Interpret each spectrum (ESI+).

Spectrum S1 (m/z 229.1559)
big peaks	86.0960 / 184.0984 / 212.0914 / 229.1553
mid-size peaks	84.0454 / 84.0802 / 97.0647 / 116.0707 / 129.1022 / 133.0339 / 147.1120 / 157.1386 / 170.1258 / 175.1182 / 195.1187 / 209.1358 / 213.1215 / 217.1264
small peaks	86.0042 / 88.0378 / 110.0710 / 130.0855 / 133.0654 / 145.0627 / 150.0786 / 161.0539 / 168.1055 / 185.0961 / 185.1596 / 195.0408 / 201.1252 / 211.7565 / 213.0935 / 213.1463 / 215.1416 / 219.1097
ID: Ion C11H21N2O3+, likely [M+H]+ of C11H20N2O3; structure open. Likely class: Carboxylic acids and derivatives. A better scan would help confirm this. RT 1.7 min.
Peak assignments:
  229.1553: C11H21N2O3+ precursor
  213.1215: C10H17N2O3+ (loss of CH4)
  201.1252: C9H17N2O3+ (loss of C2H4)
  184.0984: C9H14NO3+ (loss of C2H7N)
  147.1120: C6H15N2O2+ (loss of C5H6O)
  130.0855: C6H12NO2+ (loss of C5H9NO)
  129.1022: C6H13N2O+
  116.0707: C5H10NO2+
  97.0647: C6H9O+
  86.0960: C5H12N+
  84.0802: C5H10N+
  84.0454: C4H6NO+

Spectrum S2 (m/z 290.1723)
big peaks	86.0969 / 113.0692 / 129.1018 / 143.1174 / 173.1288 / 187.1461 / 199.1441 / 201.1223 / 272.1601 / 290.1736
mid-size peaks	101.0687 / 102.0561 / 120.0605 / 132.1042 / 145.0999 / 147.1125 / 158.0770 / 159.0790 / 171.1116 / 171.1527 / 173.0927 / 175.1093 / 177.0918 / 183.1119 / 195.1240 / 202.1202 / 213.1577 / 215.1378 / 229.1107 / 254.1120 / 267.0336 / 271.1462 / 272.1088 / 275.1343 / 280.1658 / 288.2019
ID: Ion C12H24N3O5+, likely [M+H]+ of C12H23N3O5; structure open. A better scan would help confirm this. RT 1.6 min.
Peak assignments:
  290.1736: C12H24N3O5+ precursor
  272.1601: C12H22N3O4+ (loss of H2O)
  215.1378: C10H19N2O3+ (loss of C2H5NO2)
  213.1577: C11H21N2O2+ (loss of CH3NO3)
  201.1223: C9H17N2O3+ (loss of C3H7NO2)
  199.1441: C10H19N2O2+ (loss of C2H5NO3)
  195.1240: C8H19O5+ (loss of C4H5N3)
  187.1461: C9H19N2O2+
  183.1119: C9H15N2O2+
  177.0918: C11H13O2+
  175.1093: C7H15N2O3+
  173.1288: C8H17N2O2+
  173.0927: C7H13N2O3+
  171.1116: C8H15N2O2+
  147.1125: C6H15N2O2+
  145.0999: C11H13+
  143.1174: C7H15N2O+
  129.1018: C6H13N2O+
  113.0692: C5H9N2O+
  102.0561: C4H8NO2+
  86.0969: C5H12N+

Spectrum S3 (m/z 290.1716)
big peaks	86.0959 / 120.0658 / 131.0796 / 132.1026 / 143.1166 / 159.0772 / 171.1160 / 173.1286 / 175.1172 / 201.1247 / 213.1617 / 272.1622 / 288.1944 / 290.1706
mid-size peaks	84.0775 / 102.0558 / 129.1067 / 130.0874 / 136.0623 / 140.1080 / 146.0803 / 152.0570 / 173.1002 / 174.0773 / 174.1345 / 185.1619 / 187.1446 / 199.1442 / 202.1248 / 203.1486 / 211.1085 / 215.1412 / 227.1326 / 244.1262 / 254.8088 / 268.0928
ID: Ion C12H24N3O5+, likely [M+H]+ of C12H23N3O5; structure open. RT 1.7 min.
Peak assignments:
  290.1706: C12H24N3O5+ precursor
  272.1622: C12H22N3O4+ (loss of H2O)
  215.1412: C10H19N2O3+ (loss of C2H5NO2)
  213.1617: C11H21N2O2+ (loss of CH3NO3)
  211.1085: C10H15N2O3+ (loss of C2H9NO2)
  201.1247: C9H17N2O3+ (loss of C3H7NO2)
  199.1442: C10H19N2O2+ (loss of C2H5NO3)
  187.1446: C9H19N2O2+
  174.0773: C7H12NO4+
  173.1286: C8H17N2O2+
  159.0772: C6H11N2O3+
  152.0570: C4H10NO5+
  146.0803: C6H12NO3+
  143.1166: C7H15N2O+
  140.1080: C8H14NO+
  132.1026: C6H14NO2+
  130.0874: C6H12NO2+
  120.0658: C4H10NO3+
  102.0558: C4H8NO2+
  86.0959: C5H12N+
Ranked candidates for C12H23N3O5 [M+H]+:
  Leu-Gly-Thr, CC(C)CC(N)C(=O)NCC(=O)NC(C(=O)O)C(C)O, p=0.10
  Ala-Ser-Ile, CCC(C)C(NC(=O)C(CO)NC(=O)C(C)N)C(=O)O, p=0.09
  Gly-Ile-Thr, CCC(C)C(NC(=O)CN)C(=O)NC(C(=O)O)C(C)O, p=0.06
  Gly-Leu-Thr, CC(C)CC(NC(=O)CN)C(=O)NC(C(=O)O)C(C)O, p=0.05
  Ile-Gly-Thr, CCC(C)C(N)C(=O)NCC(=O)NC(C(=O)O)C(C)O, p=0.04
  not listed, p=0.66

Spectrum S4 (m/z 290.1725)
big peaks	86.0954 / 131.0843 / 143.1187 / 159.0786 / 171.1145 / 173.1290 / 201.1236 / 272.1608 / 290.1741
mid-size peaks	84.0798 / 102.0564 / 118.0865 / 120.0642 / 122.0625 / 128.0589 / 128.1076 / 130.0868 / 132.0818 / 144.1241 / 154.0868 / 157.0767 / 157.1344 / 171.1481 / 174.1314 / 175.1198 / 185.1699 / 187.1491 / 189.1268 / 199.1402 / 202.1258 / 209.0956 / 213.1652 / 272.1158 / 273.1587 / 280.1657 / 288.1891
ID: Ion C12H24N3O5+, likely [M+H]+ of C12H23N3O5; structure open. A better scan would help confirm this. RT 1.7 min.
Peak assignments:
  290.1741: C12H24N3O5+ precursor
  272.1608: C12H22N3O4+ (loss of H2O)
  201.1236: C9H17N2O3+ (loss of C3H7NO2)
  173.1290: C8H17N2O2+
  171.1481: C9H19N2O+
  171.1145: C8H15N2O2+
  157.1344: C8H17N2O+
  157.0767: C10H9N2+
  154.0868: C8H12NO2+
  143.1187: C7H15N2O+
  132.0818: C9H10N+
  131.0843: C10H11+
  130.0868: C6H12NO2+
  128.1076: C7H14NO+
  120.0642: C4H10NO3+
  118.0865: C5H12NO2+
  102.0564: C4H8NO2+
  86.0954: C5H12N+
  84.0798: C5H10N+
Ranked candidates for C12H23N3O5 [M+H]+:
  Ser-Ala-Leu, CC(C)CC(NC(=O)C(C)NC(=O)C(N)CO)C(=O)O, p=0.04
  Gly-Thr-Leu, CC(C)CC(NC(=O)C(NC(=O)CN)C(C)O)C(=O)O, p=0.04
  Ala-Ser-Ile, CCC(C)C(NC(=O)C(CO)NC(=O)C(C)N)C(=O)O, p=0.03
  not listed, p=0.89

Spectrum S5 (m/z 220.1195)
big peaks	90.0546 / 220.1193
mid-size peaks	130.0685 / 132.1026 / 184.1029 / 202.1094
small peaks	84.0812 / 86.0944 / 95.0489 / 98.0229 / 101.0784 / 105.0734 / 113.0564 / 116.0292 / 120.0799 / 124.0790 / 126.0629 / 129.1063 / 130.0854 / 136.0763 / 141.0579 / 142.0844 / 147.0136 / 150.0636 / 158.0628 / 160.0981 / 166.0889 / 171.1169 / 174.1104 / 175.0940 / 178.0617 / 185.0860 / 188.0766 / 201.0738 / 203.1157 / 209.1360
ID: [M+H]+ of C9H17NO5; best candidate, uncertain: pantothenic acid, CC(C)(CO)C(O)C(=O)NCCC(=O)O. RT 1.6 min.
Peak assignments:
  220.1193: C9H18NO5+ precursor
  202.1094: C9H16NO4+ (loss of H2O)
  160.0981: C7H14NO3+ (loss of C2H4O2)
  136.0763: C8H10NO+ (loss of CH8O4)
  132.1026: C6H14NO2+ (loss of C3H4O3)
  130.0854: C6H12NO2+ (loss of C3H6O3)
  120.0799: C8H10N+
  98.0229: C4H4NO2+
  95.0489: C6H7O+
  90.0546: C3H8NO2+
  84.0812: C5H10N+
Ranked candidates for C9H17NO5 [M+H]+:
  pantothenic acid, CC(C)(CO)C(O)C(=O)NCCC(=O)O, p=0.57
  not listed, p=0.43

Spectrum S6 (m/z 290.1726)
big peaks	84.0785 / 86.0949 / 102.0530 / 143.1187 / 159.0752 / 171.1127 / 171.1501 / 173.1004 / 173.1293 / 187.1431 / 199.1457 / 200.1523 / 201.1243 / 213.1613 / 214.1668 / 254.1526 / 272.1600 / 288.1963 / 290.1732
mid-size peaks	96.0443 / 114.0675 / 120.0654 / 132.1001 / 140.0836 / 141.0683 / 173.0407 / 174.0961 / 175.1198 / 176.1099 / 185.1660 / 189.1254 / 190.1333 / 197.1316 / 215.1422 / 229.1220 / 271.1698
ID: Ion C12H24N3O5+, likely [M+H]+ of C12H23N3O5; structure open. A better scan would help confirm this. RT 1.6 min.
Peak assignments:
  290.1732: C12H24N3O5+ precursor
  272.1600: C12H22N3O4+ (loss of H2O)
  213.1613: C11H21N2O2+ (loss of CH3NO3)
  201.1243: C9H17N2O3+ (loss of C3H7NO2)
  199.1457: C10H19N2O2+ (loss of C2H5NO3)
  190.1333: C11H16N3+
  187.1431: C9H19N2O2+
  185.1660: C10H21N2O+
  173.1293: C8H17N2O2+
  171.1501: C9H19N2O+
  171.1127: C8H15N2O2+
  159.0752: C6H11N2O3+
  143.1187: C7H15N2O+
  141.0683: C11H9+
  132.1001: C6H14NO2+
  120.0654: C4H10NO3+
  96.0443: C5H6NO+
  86.0949: C5H12N+
Ranked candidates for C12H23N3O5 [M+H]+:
  Ser-Ala-Leu, CC(C)CC(NC(=O)C(C)NC(=O)C(N)CO)C(=O)O, p=0.04
  Gly-Thr-Leu, CC(C)CC(NC(=O)C(NC(=O)CN)C(C)O)C(=O)O, p=0.04
  Ala-Ser-Ile, CCC(C)C(NC(=O)C(CO)NC(=O)C(C)N)C(=O)O, p=0.03
  not listed, p=0.89

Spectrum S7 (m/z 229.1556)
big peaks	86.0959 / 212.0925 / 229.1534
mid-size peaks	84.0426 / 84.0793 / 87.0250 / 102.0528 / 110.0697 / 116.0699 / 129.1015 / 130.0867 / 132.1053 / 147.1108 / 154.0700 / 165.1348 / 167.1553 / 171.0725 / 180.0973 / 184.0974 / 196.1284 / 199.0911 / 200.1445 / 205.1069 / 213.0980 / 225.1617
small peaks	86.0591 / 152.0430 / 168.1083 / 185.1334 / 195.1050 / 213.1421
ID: Ion C11H21N2O3+, likely [M+H]+ of C11H20N2O3; structure open. Likely class: Carboxylic acids and derivatives. A better scan would help confirm this. RT 1.7 min.
Peak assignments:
  229.1534: C11H21N2O3+ precursor
  184.0974: C9H14NO3+ (loss of C2H7N)
  167.1553: C10H19N2+ (loss of CH2O3)
  130.0867: C6H12NO2+ (loss of C5H9NO)
  129.1015: C6H13N2O+
  116.0699: C5H10NO2+
  86.0959: C5H12N+
  86.0591: C4H8NO+
  84.0793: C5H10N+
  84.0426: C4H6NO+

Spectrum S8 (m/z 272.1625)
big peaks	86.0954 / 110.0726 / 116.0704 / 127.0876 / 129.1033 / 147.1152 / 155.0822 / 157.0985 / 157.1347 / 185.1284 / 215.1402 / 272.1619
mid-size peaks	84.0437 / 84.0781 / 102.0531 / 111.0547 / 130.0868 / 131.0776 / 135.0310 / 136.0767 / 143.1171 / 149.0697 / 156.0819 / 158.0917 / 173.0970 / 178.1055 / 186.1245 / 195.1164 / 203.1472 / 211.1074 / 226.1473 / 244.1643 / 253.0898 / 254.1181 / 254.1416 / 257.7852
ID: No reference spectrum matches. No confident formula. By mass alone: 116.0704 C5H10NO2+, 102.0531 C4H8NO2+, 86.0954 C5H12N+. Possible markers: 86.0954 (leucine or isoleucine immonium). RT 1.7 min.

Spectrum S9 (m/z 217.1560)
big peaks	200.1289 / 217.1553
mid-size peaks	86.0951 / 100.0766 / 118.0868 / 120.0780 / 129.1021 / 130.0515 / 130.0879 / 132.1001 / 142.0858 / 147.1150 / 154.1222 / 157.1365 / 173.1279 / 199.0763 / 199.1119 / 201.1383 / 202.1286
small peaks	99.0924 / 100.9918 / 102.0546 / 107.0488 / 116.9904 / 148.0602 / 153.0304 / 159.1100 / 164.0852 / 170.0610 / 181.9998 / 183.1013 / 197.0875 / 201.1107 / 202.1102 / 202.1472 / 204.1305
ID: Ion C10H21N2O3+, likely [M+H]+ of C10H20N2O3; structure open. RT 1.6 min.
Peak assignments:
  217.1553: C10H21N2O3+ precursor
  200.1289: C10H18NO3+ (loss of NH3)
  173.1279: C8H17N2O2+ (loss of C2H4O)
  154.1222: C9H16NO+ (loss of CH5NO2)
  142.0858: C7H12NO2+ (loss of C3H9NO)
  132.1001: C6H14NO2+ (loss of C4H7NO)
  130.0879: C6H12NO2+ (loss of C4H9NO)
  130.0515: C5H8NO3+ (loss of C5H13N)
  129.1021: C6H13N2O+ (loss of C4H8O2)
  118.0868: C5H12NO2+ (loss of C5H9NO)
  107.0488: C7H7O+
  102.0546: C4H8NO2+
  100.0766: C5H10NO+
  99.0924: C5H11N2+
  86.0951: C5H12N+

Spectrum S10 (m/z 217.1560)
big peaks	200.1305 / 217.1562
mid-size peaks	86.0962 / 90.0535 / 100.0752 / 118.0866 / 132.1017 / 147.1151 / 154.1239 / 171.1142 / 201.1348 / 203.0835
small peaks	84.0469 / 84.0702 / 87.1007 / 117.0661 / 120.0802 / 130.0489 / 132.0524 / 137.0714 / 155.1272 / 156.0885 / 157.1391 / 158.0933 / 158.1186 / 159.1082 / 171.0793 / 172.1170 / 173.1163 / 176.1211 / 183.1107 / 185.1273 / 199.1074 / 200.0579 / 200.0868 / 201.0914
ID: Ion formula probably C10H21N2O3+. RT 1.7 min.

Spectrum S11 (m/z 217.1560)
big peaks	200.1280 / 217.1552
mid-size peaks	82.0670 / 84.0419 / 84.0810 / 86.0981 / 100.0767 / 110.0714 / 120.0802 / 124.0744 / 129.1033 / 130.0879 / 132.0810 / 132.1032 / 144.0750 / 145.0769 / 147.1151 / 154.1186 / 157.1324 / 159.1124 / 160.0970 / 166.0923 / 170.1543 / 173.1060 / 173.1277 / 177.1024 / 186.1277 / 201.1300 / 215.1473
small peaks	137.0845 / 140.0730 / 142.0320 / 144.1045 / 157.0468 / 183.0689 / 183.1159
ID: Ion C10H21N2O3+, likely [M+H]+ of C10H20N2O3; structure open. Likely class: Carboxylic acids and derivatives. A better scan would help confirm this. RT 1.6 min.
Peak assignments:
  217.1552: C10H21N2O3+ precursor
  200.1280: C10H18NO3+ (loss of NH3)
  173.1277: C8H17N2O2+ (loss of C2H4O)
  160.0970: C7H14NO3+ (loss of C3H7N)
  159.1124: C7H15N2O2+ (loss of C3H6O)
  157.1324: C8H17N2O+ (loss of C2H4O2)
  132.1032: C6H14NO2+ (loss of C4H7NO)
  132.0810: C9H10N+ (loss of CH11NO3)
  130.0879: C6H12NO2+ (loss of C4H9NO)
  129.1033: C6H13N2O+ (loss of C4H8O2)
  124.0744: C7H10NO+ (loss of C3H11NO2)
  120.0802: C8H10N+ (loss of C2H11NO3)
  100.0767: C5H10NO+
  86.0981: C5H12N+
  84.0810: C5H10N+
Ranked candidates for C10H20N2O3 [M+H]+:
  2-(5-aminopentanoylamino)-3-methylbutanoic acid, CC(C)C(NC(=O)CCCCN)C(=O)O, p=0.31
  not listed, p=0.69

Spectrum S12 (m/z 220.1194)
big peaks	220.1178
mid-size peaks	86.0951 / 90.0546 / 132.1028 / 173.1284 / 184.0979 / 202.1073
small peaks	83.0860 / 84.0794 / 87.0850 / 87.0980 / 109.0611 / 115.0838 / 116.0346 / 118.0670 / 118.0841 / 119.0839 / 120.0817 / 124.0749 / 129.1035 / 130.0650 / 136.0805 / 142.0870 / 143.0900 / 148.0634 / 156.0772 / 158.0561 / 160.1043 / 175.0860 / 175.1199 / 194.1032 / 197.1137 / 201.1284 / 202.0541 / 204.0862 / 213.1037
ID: [M+H]+ of C9H17NO5, probably pantothenic acid, CC(C)(CO)C(O)C(=O)NCCC(=O)O. RT 1.6 min.
Peak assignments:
  220.1178: C9H18NO5+ precursor
  204.0862: C8H14NO5+ (loss of CH4)
  202.1073: C9H16NO4+ (loss of H2O)
  194.1032: C7H16NO5+ (loss of C2H2)
  184.0979: C9H14NO3+ (loss of 2 H2O)
  142.0870: C7H12NO2+ (loss of C2H6O3)
  132.1028: C6H14NO2+ (loss of C3H4O3)
  130.0650: C9H8N+ (loss of H10O5)
  124.0749: C7H10NO+ (loss of C2H8O4)
  120.0817: C8H10N+
  116.0346: C4H6NO3+ (piece *C(=O)NCCC(=O)O)
  90.0546: C3H8NO2+
  86.0951: C5H12N+
  84.0794: C5H10N+
  83.0860: C6H11+
Ranked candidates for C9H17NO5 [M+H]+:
  pantothenic acid, CC(C)(CO)C(O)C(=O)NCCC(=O)O, p=0.77
  not listed, p=0.23

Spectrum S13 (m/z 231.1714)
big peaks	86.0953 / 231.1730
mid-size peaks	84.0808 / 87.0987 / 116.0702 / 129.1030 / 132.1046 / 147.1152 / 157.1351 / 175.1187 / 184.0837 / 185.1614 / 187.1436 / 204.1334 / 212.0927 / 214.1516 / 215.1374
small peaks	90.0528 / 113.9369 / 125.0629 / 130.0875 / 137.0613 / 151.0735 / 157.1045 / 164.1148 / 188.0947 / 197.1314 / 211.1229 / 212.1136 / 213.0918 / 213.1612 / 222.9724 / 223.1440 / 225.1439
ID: Ion C11H23N2O3+, likely [M+H]+ of C11H22N2O3; structure open. Likely class: Carboxylic acids and derivatives. RT 1.7 min.
Peak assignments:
  231.1730: C11H23N2O3+ precursor
  215.1374: C10H19N2O3+ (loss of CH4)
  187.1436: C9H19N2O2+ (loss of C2H4O)
  157.1351: C8H17N2O+ (loss of C3H6O2)
  130.0875: C6H12NO2+
  129.1030: C6H13N2O+
  116.0702: C5H10NO2+
  86.0953: C5H12N+
  84.0808: C5H10N+
Ranked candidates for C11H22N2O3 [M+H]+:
  CCCCNCC(=O)NC(C(=O)O)C(C)C, p=0.06
  Leucylvaline, CC(C)CC(N)C(=O)NC(C(=O)O)C(C)C, p=0.04
  not listed, p=0.90

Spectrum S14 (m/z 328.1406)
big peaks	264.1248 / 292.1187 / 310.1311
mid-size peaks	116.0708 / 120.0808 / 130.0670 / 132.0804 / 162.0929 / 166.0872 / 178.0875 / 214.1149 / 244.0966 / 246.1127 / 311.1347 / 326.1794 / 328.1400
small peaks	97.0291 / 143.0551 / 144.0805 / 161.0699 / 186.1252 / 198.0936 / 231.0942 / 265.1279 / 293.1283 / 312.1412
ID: Ion formula probably C15H22NO7+. RT 1.6 min.
Peak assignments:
  328.1400: C15H22NO7+ precursor
  310.1311: C15H20NO6+ (loss of H2O)
  292.1187: C15H18NO5+ (loss of 2 H2O)
  264.1248: C14H18NO4+ (loss of CH2O2 + H2O)
  246.1127: C14H16NO3+ (loss of CH6O4)
  244.0966: C14H14NO3+ (loss of CH8O4)
  178.0875: C10H12NO2+
  166.0872: C9H12NO2+
  162.0929: C10H12NO+
  132.0804: C9H10N+
  120.0808: C8H10N+
  116.0708: C5H10NO2+
  97.0291: C5H5O2+

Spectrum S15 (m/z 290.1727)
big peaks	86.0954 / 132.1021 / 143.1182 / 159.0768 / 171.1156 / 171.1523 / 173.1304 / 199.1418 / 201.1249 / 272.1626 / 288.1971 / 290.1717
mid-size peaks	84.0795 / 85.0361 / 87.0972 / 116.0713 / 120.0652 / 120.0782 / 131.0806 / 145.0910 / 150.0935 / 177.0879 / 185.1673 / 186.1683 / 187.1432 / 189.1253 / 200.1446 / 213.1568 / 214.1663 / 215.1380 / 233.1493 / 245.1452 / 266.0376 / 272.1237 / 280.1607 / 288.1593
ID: Ion C12H24N3O5+, likely [M+H]+ of C12H23N3O5; structure open. RT 1.7 min.
Peak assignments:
  290.1717: C12H24N3O5+ precursor
  272.1626: C12H22N3O4+ (loss of H2O)
  233.1493: C10H21N2O4+ (loss of C2H3NO)
  215.1380: C10H19N2O3+ (loss of C2H5NO2)
  201.1249: C9H17N2O3+ (loss of C3H7NO2)
  199.1418: C10H19N2O2+ (loss of C2H5NO3)
  187.1432: C9H19N2O2+
  177.0879: C6H13N2O4+
  159.0768: C6H11N2O3+
  143.1182: C7H15N2O+
  132.1021: C6H14NO2+
  131.0806: C5H11N2O2+
  120.0652: C4H10NO3+
  116.0713: C5H10NO2+
  86.0954: C5H12N+
  84.0795: C5H10N+

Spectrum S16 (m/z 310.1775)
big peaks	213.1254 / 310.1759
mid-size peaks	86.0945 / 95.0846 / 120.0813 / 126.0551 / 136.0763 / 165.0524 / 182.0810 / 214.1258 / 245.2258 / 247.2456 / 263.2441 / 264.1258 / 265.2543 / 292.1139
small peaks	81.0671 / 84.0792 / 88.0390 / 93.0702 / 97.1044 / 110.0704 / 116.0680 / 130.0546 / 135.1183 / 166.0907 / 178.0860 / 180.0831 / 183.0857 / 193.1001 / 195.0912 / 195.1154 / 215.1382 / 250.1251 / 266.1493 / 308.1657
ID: Tentatively Pro-Pro-Pro, O=C(O)C1CCCN1C(=O)C1CCCN1C(=O)C1CCCN1 or a related isomer (C15H23N3O4, [M+H]+). A better scan would help confirm this. RT 1.6 min.
Peak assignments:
  310.1759: C15H24N3O4+ precursor
  266.1493: C13H20N3O3+ (loss of C2H4O)
  264.1258: C14H18NO4+ (loss of CH6N2)
  215.1382: C10H19N2O3+ (loss of C5H5NO)
  195.0912: C13H11N2+
  182.0810: C9H12NO3+
  178.0860: C10H12NO2+
  136.0763: C8H10NO+
  135.1183: C10H15+
  126.0551: C6H8NO2+
  120.0813: C8H10N+
  110.0704: C5H8N3+
  95.0846: C7H11+
  93.0702: C7H9+
  88.0390: C3H6NO2+
  84.0792: C5H10N+
Ranked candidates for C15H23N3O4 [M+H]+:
  Pro-Pro-Pro, O=C(O)C1CCCN1C(=O)C1CCCN1C(=O)C1CCCN1, p=0.59
  not listed, p=0.41

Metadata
Organism: Mus musculus
Acquired on: maXis
Sample metadata: strain: C57Bl/6; antibiotics: none; treatment: high-fat diet; health: NASH, obesity, CD8KO; extract: ethanol-water (9:1); method: reverse phase C18, ESI positive, maXis Impact HD; time: 6 months; genotype: Cd8a knockout; material: feces
Study: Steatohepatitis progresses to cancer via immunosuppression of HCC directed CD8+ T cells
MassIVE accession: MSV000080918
